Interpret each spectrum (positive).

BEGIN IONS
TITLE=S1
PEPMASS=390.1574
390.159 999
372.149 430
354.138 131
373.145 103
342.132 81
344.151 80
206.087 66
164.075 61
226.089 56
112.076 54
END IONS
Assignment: Losses from the precursor: H2O to 372.149, 2 H2O to 354.138, CH2O2 to 344.151. tR 1.0 min.

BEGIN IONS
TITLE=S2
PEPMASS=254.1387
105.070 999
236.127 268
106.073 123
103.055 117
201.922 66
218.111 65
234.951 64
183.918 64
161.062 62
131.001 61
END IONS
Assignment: Formula candidates: C13H20NO4+, score 0.83. If right, neutral C13H19NO4, [M+H]+. Under C13H20NO4+: assigned ions: 105.070 C8H9+, 103.055 C8H7+. tR 1.1 min.

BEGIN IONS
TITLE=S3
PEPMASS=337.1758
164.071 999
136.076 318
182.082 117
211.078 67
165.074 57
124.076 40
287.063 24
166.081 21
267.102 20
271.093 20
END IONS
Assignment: Ion formula probably C17H25N2O5+. Estimated probability 0.54. tR 3.7 min.
Peak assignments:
136.076 = C8H10NO+
164.071 = C9H10NO2+
182.082 = C9H12NO3+

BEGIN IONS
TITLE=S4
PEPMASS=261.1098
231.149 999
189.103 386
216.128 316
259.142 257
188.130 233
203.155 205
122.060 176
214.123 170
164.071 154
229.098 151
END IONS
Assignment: Unassigned. tR 4.5 min.

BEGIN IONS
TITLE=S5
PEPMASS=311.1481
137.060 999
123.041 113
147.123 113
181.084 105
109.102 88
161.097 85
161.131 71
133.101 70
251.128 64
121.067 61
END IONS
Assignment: Low-mass fragments fit 109.102 C8H13+. tR 6.7 min.

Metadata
Organism: Ceratotherium simum simum
Acquired on: maXis
Study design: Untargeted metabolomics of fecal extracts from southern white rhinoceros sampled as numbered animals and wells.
Sample: extract: methanol; material: feces; method: C18 RP-UHPLC, positive mode, Bruker maXis Impact
Title: SD Zoo - TheWilds - Maxis
Tags: Rhino, fecal
Repository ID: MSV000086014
